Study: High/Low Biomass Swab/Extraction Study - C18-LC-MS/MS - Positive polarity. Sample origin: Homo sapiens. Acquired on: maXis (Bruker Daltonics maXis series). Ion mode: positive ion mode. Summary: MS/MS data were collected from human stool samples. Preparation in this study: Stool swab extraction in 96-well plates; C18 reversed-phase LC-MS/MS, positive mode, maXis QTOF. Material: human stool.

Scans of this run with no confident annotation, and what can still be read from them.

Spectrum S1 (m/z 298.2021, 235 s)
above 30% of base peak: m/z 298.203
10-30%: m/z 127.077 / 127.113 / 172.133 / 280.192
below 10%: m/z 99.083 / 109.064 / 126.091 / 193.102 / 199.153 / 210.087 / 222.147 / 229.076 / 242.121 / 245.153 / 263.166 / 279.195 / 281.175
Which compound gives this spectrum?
Composition C16H28NO4+; not identified further.

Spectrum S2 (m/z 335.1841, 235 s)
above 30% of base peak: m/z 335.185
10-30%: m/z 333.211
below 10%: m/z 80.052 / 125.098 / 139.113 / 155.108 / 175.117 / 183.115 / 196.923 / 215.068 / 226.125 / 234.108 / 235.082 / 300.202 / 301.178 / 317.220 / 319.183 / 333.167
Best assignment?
Best ion formula, uncertain: C17H28NaO5+. Another ion of the same compound would help confirm this.

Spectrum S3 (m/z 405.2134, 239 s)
above 30% of base peak: m/z 157.083 / 213.113 [C11H17O4+ (C8H16O5 lost)] / 217.107 [C10H17O5+ (C9H16O4 lost)] / 227.127 [C12H19O4+ (C7H14O5 lost)] / 231.124 [C11H19O5+ (C8H14O4 lost)] / 243.119 / 387.202 [C19H31O8+ (H2O lost)]
10-30%: m/z 111.080 [C7H11O+] / 115.072 / 149.062 / 153.095 / 171.102 [C9H15O3+] / 193.101 [C15H13+] / 218.142 / 233.085 / 245.141 / 255.124 [C13H19O5+ (C6H14O4 lost)] / 388.209
What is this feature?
Best ion formula, uncertain: C19H33O9+.

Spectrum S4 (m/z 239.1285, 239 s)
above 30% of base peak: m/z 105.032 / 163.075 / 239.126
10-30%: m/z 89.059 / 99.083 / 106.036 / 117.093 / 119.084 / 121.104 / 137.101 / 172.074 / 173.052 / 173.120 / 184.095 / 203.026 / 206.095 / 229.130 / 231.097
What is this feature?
Best ion formula, uncertain: C13H19O4+.

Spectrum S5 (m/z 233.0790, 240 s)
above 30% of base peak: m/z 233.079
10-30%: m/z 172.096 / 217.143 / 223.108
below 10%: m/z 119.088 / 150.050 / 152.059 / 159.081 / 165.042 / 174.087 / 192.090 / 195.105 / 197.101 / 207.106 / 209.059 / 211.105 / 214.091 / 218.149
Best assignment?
Best ion formula, uncertain: C11H14NaO4+. Another ion of the same compound would help confirm this.

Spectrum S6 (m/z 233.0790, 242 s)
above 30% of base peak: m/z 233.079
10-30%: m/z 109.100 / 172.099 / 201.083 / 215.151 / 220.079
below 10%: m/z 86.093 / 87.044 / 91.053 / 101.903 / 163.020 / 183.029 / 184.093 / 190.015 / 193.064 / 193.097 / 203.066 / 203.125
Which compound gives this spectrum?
Best ion formula, uncertain: C11H14NaO4+. Another ion of the same compound would help confirm this.

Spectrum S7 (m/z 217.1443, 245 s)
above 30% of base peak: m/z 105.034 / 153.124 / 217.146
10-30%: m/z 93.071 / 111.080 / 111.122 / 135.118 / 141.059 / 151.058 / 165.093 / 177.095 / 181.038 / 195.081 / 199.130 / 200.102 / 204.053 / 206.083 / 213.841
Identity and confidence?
Best ion formula, uncertain: C11H21O4+. Some main peaks are unassigned, so the spectrum may be mixed.

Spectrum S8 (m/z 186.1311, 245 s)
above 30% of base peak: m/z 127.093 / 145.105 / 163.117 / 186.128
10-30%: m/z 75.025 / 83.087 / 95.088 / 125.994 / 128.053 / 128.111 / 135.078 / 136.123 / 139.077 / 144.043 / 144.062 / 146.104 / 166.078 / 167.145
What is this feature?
Fragments with one fitting formula: 83.087 C6H11+.

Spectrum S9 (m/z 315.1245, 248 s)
above 30% of base peak: m/z 149.060 [C9H9O2+ (C9H10O3 lost)]
10-30%: m/z 105.033 [C7H5O+] / 258.102
below 10%: m/z 91.057 / 106.037 / 107.084 [C8H11+] / 108.096 / 123.967 / 127.114 / 132.968 / 150.061 / 166.127 / 171.104 / 172.104 / 221.118 / 261.139 / 278.222 / 297.168
Identity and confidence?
Best ion formula, uncertain: C18H19O5+. Estimated probability 0.54.
Possible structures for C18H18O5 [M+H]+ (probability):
Diethylene glycol dibenzoate, O=C(OCCOCCOC(=O)c1ccccc1)c1ccccc1: 39%
not listed: 61%

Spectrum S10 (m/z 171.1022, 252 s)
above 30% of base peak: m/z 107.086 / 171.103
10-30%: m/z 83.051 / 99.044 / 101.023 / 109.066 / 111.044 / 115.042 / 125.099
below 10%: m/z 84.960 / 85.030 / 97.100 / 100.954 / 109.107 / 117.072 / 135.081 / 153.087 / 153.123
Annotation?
Composition C9H15O3+; not identified further.

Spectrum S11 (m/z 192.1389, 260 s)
above 30% of base peak: m/z 119.049 [C8H7O+ (C4H11N lost)] / 192.139 [C12H18NO+ (precursor)]
below 10%: m/z 83.076 / 84.878 / 91.052 / 95.048 / 100.076 [C5H10NO+ (C7H8 lost)] / 109.065 / 120.052 / 136.943 / 138.892 / 142.057 / 153.908 / 155.047 / 167.020 / 169.040 / 180.066 / 190.157
What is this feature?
Composition C12H18NO+; not identified further. This scan alone may not settle the call. Estimated probability 0.98.

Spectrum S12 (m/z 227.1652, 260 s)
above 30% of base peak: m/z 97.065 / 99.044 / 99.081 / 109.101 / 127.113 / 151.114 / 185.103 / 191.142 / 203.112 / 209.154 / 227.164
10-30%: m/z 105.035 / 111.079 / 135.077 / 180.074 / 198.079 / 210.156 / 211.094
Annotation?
Best ion formula, uncertain: C13H23O3+. Some main peaks are unassigned, so the spectrum may be mixed.

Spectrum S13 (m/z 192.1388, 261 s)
above 30% of base peak: m/z 192.139 [C12H18NO+ (precursor)]
10-30%: m/z 119.049 [C8H7O+ (C4H11N lost)]
below 10%: m/z 91.057 / 92.057 / 99.002 / 100.075 [C5H10NO+ (C7H8 lost)] / 102.043 / 114.095 / 120.054 / 144.066 / 149.012 / 151.946 / 157.017 / 167.091 / 167.978 / 168.054 / 177.787 / 185.937
What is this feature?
[M+H]+ of C12H17NO; best candidate, uncertain: DEET, CCN(CC)C(=O)c1cccc(C)c1. Class: Benzene and substituted derivatives. Estimated probability 0.56.
Possible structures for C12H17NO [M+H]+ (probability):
DEET, CCN(CC)C(=O)c1cccc(C)c1: 56%
N,N-diethyl-4-methylbenzamide, CCN(CC)C(=O)c1ccc(C)cc1: 17%
not listed: 27%

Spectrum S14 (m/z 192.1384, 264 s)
above 30% of base peak: m/z 119.049 [C8H7O+ (C4H11N lost)] / 192.139 [C12H18NO+ (precursor)]
below 10%: m/z 83.085 [C6H11+ (C6H7NO lost)] / 91.054 [C7H7+ (C5H11NO lost)] / 92.054 / 100.075 [C5H10NO+ (C7H8 lost)] / 116.997 / 118.947 / 120.052 / 126.947 / 127.038 / 131.936 / 133.101 [C10H13+ (C2H5NO lost)] / 135.115 / 152.960 / 167.959 / 173.136 / 180.099
What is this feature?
[M+H]+ of C12H17NO; best candidate, uncertain: DEET, CCN(CC)C(=O)c1cccc(C)c1. Estimated probability 0.56.
Possible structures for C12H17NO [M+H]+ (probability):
DEET, CCN(CC)C(=O)c1cccc(C)c1: 56%
N,N-diethyl-4-methylbenzamide, CCN(CC)C(=O)c1ccc(C)cc1: 14%
N,N-diethyl-2-methylbenzamide, CCN(CC)C(=O)c1ccccc1C: 4%
not listed: 26%

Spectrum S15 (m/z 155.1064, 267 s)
above 30% of base peak: m/z 109.101 [C8H13+ (CH2O2 lost)] / 137.097 [C9H13O+ (H2O lost)] / 155.106 [C9H15O2+ (precursor)]
10-30%: m/z 93.067 / 95.049 [C6H7O+ (C3H8O lost)] / 95.083 / 105.035 / 110.108 / 113.997 / 126.049 / 127.119 / 130.090 / 143.950
below 10%: m/z 96.070 / 100.990 / 107.083 / 111.114 / 131.970
Identity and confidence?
C9H15O2+; most likely C9H14O2 as [M+H]+. No structure assigned. This scan alone may not settle the call. Estimated probability 0.86.
Possible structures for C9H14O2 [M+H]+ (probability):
2-nonen-4-olide, CCCCCC1C=CC(=O)O1: 35%
2-butan-2-yl-2,3-dihydropyran-6-one, CCC(C)C1CC=CC(=O)O1: 4%
not listed: 61%

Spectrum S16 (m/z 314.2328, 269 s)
above 30% of base peak: m/z 149.060 [C9H9O2+ (C8H23NO2 lost)] / 314.234 [C17H32NO4+ (precursor)]
10-30%: m/z 105.032 / 142.125 / 296.223 [C17H30NO3+ (H2O lost)]
below 10%: m/z 150.063 / 171.100 [C9H15O3+ (C8H17NO lost)] / 206.100 / 228.160 [C12H22NO3+ (C5H10O lost)] / 236.099 / 250.212 / 255.113 / 269.173 [C15H25O4+ (C2H7N lost)] / 277.176 / 277.216 / 284.221 [C16H30NO3+ (CH2O lost)] / 295.223 / 312.218
Which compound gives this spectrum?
Best ion formula, uncertain: C17H32NO4+. Estimated probability 0.57.

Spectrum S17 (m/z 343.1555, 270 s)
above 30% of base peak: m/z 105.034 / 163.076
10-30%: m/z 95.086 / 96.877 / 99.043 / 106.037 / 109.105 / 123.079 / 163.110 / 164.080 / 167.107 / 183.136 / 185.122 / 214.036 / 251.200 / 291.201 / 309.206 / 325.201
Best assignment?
C20H23O5+; most likely C20H22O5 as [M+H]+. No structure assigned. Some main peaks are unassigned, so the spectrum may be mixed.

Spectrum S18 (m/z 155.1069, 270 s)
above 30% of base peak: m/z 109.101 [C8H13+ (CH2O2 lost)]
10-30%: m/z 119.086 [C9H11+ (2 H2O lost)] / 137.095 [C9H13O+ (H2O lost)] / 155.107 [C9H15O2+ (precursor)]
below 10%: m/z 94.077 / 95.048 [C6H7O+ (C3H8O lost)] / 95.088 / 99.044 [C5H7O2+ (C4H8 lost)] / 107.085 [C8H11+ (CH4O2 lost)] / 108.083 / 110.033 / 113.960 / 114.099 / 125.069 / 127.114 / 139.019 / 143.033 / 144.093
What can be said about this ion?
Composition C9H15O2+; not identified further. This scan alone may not settle the call. Estimated probability 0.96.
Possible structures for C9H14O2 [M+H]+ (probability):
CC1=C(O)C(=O)CC(C)(C)C1: 8%
5-pentyl-3H-furan-2-one, CCCCCC1=CCC(=O)O1: 5%
not listed: 87%

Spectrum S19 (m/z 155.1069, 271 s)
above 30% of base peak: m/z 109.101 [C8H13+ (CH2O2 lost)] / 155.106 [C9H15O2+ (precursor)]
10-30%: m/z 95.087 [C7H11+ (C2H4O2 lost)] / 99.043 [C5H7O2+ (C4H8 lost)] / 105.037 / 110.103 / 136.048 / 137.097 [C9H13O+ (H2O lost)]
below 10%: m/z 81.068 / 83.080 / 87.079 [C5H11O+ (C4H4O lost)] / 93.069 [C7H9+ (C2H6O2 lost)] / 111.107 / 112.113 / 119.088 / 120.123 / 136.961 / 137.059
What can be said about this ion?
Composition C9H15O2+; not identified further. This scan alone may not settle the call. Estimated probability 0.96.

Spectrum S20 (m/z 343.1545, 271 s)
above 30% of base peak: m/z 105.034 [C7H5O+] / 163.076 [C10H11O2+ (C10H12O3 lost)]
10-30%: m/z 106.034 / 125.096 [C8H13O+] / 164.078 / 279.191 / 325.198 / 341.251
below 10%: m/z 99.043 / 145.103 [C11H13+ (C9H10O5 lost)] / 161.137 / 163.103 / 226.144 / 259.175 / 291.195 / 308.160 / 319.166 / 323.083
What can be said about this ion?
[M+H]+ of C20H22O5; a weak lead is Di(propylene glycol) dibenzoate, CC(COCC(C)OC(=O)c1ccccc1)OC(=O)c1ccccc1 or something close to it. Estimated probability 0.64.
Possible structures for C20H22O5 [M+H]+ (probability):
Di(propylene glycol) dibenzoate, CC(COCC(C)OC(=O)c1ccccc1)OC(=O)c1ccccc1: 43%
2-(2-benzoyloxypropoxy)propyl benzoate, CC(COC(=O)c1ccccc1)OCC(C)OC(=O)c1ccccc1: 19%
3-(3-benzoyloxypropoxy)propyl benzoate, O=C(OCCCOCCCOC(=O)c1ccccc1)c1ccccc1: 11%
not listed: 27%

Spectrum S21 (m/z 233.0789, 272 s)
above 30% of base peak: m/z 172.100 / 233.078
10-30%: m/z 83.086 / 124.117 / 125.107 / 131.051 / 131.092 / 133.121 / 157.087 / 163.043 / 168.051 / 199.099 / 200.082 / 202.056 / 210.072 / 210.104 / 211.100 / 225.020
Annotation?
Best ion formula, uncertain: C11H14NaO4+. Another ion of the same compound would help confirm this. Some main peaks are unassigned, so the spectrum may be mixed.

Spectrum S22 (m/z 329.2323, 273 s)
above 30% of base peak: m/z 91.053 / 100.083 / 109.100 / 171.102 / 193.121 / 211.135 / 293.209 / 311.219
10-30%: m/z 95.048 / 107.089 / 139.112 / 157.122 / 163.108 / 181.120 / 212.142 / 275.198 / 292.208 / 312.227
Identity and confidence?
Best ion formula, uncertain: C18H33O5+.

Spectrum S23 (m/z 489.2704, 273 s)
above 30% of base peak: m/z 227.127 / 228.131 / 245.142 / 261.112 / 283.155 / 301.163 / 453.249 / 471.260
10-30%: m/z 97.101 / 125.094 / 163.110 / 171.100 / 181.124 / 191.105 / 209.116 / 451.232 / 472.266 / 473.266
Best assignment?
Losses from the precursor: H2O to 471.260, 2 H2O to 453.249. Fragments with one fitting formula: 97.101 C7H13+. Tentative formulas, best first: C23H38N4NaO6+ (92% of fragment height); C25H37N4O6+ (87% of fragment height).

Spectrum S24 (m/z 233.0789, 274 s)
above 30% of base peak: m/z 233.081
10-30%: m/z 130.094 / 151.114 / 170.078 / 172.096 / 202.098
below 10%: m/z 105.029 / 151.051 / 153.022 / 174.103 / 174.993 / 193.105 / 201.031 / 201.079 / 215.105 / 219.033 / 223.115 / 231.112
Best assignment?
Best ion formula, uncertain: C11H14NaO4+. Another ion of the same compound would help confirm this.

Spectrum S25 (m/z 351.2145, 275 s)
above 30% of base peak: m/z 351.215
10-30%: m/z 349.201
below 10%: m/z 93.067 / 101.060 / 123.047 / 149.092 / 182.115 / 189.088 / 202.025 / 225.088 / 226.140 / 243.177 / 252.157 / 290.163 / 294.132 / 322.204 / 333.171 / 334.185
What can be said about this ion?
Best ion formula, uncertain: C20H31O5+. This scan alone may not settle the call.
